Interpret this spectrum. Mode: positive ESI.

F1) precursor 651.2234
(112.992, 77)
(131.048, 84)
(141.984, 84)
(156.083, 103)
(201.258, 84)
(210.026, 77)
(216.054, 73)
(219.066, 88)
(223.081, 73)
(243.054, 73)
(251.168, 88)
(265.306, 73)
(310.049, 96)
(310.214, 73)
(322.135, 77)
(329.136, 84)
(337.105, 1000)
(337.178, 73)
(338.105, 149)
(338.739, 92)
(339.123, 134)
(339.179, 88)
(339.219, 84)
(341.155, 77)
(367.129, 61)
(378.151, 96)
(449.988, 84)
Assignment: Best ion formula, uncertain: C36H36NaO10+. This scan alone may not settle the call. Confidence 0.76. Retention 2.3 min.
Fragment ions: 223.081: C8H15O7+ | 219.066: C12H11O4+ | 131.048: C9H7O+

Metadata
Species: Homo sapiens
Instrument: maXis
Material: skin swab
Study: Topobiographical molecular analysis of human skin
